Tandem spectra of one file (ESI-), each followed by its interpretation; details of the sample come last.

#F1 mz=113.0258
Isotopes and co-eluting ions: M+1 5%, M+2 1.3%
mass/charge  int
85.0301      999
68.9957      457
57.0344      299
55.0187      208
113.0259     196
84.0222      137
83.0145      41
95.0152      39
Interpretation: No confident match or formula. Eluted at 9.9 min. CE 53.

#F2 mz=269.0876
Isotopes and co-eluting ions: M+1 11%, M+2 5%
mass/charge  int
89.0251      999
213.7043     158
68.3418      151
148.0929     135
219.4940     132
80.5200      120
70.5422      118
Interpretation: Ion formula C9H17O9-; adduct and structure open. This scan alone may not settle the call. Eluted at 9.9 min. CE 53.
Fragment ions: m/z 89.0251 C3H5O3-

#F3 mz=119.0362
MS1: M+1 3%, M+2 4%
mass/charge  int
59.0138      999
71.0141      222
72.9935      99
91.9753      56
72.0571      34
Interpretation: Ion formula probably C5H3N4-. Another ion of the same compound would help confirm this. Some main peaks are unassigned, so the spectrum may be mixed. Eluted at 9.9 min. CE 53.

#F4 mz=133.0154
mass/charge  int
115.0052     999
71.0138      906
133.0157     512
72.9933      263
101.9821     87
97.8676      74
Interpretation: Precursor loses H2O to 115.0052. The spectrum may be mixed. Eluted at 9.9 min. CE 53.

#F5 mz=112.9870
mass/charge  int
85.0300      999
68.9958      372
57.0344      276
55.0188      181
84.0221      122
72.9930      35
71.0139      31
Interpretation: No annotation. The spectrum may be mixed. Eluted at 9.9 min. CE 53.

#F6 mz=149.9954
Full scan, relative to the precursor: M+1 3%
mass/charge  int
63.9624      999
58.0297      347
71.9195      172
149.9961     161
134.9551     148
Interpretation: Reads as inorganic or metal-containing ion. Eluted at 9.9 min. CE 53.

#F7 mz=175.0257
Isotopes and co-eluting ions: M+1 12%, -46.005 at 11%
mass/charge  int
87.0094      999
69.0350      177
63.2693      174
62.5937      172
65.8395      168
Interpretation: Ion formula probably C6H7O6-. Eluted at 9.9 min. CE 53.
Fragment ions: m/z 87.0094 C3H3O3- (loss of C3H4O3); m/z 69.0350 C4H5O-

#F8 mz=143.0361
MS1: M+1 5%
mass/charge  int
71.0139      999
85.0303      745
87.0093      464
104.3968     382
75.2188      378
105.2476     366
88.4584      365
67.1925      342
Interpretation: Ion formula probably C6H7O4-. Eluted at 9.9 min. CE 53.
Fragment ions: m/z 87.0093 C3H3O3- (loss of C3H4O); m/z 85.0303 C4H5O2- (loss of C2H2O2); m/z 71.0139 C3H3O2- (loss of C3H4O2)

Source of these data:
Source: Rattus norvegicus
Mass spectrometer: Thermo Q Exactive Orbitrap
This injection: health: chronic social isolation (depression model); time: 3 weeks treatment; material: serum; treatment: vehicle (saline); group: Chronic social isolation; chromatography: HILIC; SeQuant ZIC-HILIC (150 x 2.1mm,5um)
Data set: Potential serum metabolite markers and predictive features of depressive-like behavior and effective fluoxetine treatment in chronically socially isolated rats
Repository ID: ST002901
